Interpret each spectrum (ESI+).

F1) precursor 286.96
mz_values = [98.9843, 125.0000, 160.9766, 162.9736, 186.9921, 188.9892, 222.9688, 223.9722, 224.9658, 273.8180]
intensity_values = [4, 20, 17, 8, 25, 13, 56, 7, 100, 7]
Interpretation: Likely inorganic or metal-containing ion. Retention time: 1335 s.

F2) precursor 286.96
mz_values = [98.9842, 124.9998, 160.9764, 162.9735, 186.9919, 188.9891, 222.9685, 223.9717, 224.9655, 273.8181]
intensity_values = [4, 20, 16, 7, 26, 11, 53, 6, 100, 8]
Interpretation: Likely inorganic or metal-containing ion. Retention time: 1444 s.

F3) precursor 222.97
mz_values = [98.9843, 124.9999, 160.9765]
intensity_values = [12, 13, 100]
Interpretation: Probably not a sample metabolite as such: calcium adduct ion, CaC8H6NO2Cl+. Retention time: 1220 s.

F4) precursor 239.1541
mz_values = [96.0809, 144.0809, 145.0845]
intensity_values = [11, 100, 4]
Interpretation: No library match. No formula scored well. Low-mass fragments fit 144.0809 C10H10N+. Retention time: 1235 s.

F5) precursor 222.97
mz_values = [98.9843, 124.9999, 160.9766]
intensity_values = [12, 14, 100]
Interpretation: Probably not a sample metabolite as such: calcium adduct ion, CaC8H6NO2Cl+. Retention time: 1331 s.

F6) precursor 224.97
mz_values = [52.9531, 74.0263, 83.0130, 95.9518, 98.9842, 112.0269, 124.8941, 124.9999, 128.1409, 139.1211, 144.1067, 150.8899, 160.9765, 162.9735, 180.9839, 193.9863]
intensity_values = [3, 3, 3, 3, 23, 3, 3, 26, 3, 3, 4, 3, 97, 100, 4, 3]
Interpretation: Likely inorganic or metal-containing ion. Retention time: 1407 s.

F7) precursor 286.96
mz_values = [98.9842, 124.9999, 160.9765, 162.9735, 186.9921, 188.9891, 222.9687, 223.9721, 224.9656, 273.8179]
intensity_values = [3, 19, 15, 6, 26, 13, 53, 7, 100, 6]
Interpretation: Likely inorganic or metal-containing ion. Retention time: 1231 s.

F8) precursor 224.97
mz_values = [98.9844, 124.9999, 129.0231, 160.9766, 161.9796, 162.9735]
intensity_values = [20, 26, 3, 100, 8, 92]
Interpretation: Likely inorganic or metal-containing ion. Retention time: 1263 s.

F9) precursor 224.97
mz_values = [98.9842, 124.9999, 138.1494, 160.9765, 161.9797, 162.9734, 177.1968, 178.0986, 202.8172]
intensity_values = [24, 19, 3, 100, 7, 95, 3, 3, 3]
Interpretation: Likely inorganic or metal-containing ion. Retention time: 1378 s.

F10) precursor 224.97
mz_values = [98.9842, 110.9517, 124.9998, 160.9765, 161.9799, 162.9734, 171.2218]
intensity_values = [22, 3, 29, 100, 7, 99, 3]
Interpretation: Likely inorganic or metal-containing ion. Retention time: 1242 s.

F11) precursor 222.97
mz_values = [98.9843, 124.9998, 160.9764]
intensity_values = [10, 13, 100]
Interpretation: Probably not a sample metabolite as such: calcium adduct ion, CaC8H6NO2Cl+. Retention time: 1352 s.

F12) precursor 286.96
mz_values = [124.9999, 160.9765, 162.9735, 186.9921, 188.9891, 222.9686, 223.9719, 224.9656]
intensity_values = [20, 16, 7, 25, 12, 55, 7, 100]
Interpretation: Likely inorganic or metal-containing ion. Retention time: 1288 s.

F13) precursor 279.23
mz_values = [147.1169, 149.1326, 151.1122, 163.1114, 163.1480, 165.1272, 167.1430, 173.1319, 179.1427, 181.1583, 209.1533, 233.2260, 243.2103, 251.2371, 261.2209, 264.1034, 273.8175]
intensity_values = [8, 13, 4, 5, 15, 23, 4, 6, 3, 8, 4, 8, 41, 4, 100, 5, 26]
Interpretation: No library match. No formula scored well. Low-mass fragments fit 165.1272 C11H17O+, 163.1480 C12H19+, 163.1114 C11H15O+, 149.1326 C11H17+, 147.1169 C11H15+. Retention time: 1149 s.

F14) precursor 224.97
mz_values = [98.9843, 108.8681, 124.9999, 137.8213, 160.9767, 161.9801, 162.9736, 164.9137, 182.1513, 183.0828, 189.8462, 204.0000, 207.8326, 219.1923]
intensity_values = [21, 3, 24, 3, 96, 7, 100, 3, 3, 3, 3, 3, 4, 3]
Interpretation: Likely inorganic or metal-containing ion. Retention time: 1349 s.

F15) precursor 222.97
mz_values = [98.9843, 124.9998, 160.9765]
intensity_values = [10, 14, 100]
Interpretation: Probably not a sample metabolite as such: calcium adduct ion, CaC8H6NO2Cl+. Retention time: 1409 s.

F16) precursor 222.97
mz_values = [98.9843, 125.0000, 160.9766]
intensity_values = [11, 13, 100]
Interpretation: Probably not a sample metabolite as such: calcium adduct ion, CaC8H6NO2Cl+. Retention time: 1183 s.

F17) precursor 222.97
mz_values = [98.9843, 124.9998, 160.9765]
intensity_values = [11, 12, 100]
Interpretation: Probably not a sample metabolite as such: calcium adduct ion, CaC8H6NO2Cl+. Retention time: 1466 s.

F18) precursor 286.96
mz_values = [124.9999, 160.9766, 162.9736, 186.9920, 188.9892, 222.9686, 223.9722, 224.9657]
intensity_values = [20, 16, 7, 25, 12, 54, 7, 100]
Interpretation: Likely inorganic or metal-containing ion. Retention time: 1356 s.

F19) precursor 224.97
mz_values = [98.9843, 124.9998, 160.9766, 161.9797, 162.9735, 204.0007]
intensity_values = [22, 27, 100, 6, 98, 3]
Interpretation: Likely inorganic or metal-containing ion. Retention time: 1180 s.

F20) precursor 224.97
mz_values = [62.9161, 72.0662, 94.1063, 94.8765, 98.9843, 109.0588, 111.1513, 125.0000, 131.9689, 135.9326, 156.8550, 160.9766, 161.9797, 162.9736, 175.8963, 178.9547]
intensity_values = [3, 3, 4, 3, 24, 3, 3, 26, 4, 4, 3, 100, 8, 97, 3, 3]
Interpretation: Likely inorganic or metal-containing ion. Retention time: 1458 s.

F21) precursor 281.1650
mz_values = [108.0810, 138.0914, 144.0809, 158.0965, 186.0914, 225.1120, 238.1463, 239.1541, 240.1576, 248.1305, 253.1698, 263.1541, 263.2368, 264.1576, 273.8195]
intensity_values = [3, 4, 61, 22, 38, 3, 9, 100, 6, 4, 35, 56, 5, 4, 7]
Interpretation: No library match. No formula scored well. Low-mass fragments fit 158.0965 C11H12N+, 144.0809 C10H10N+. Retention time: 1234 s.

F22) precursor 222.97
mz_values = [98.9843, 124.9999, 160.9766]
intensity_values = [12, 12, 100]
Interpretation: Probably not a sample metabolite as such: calcium adduct ion, CaC8H6NO2Cl+. Retention time: 1287 s.

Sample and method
Source given for the study: Bacteria
Instrument: LTQ Orbitrap
Study design: Spore-forming bacteria isolated from marine sediments were fermented and their ethyl acetate extracts profiled by LC-HRMS/MS. Molecular networking was used to compare secondary metabolite production between isolation locations and strains, with medium blanks as controls.
Medium: ISP-2 broth with sea salt
Method: LTQ Orbitrap positive mode
Material: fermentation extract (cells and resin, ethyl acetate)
Strain: isolate KP128
Title: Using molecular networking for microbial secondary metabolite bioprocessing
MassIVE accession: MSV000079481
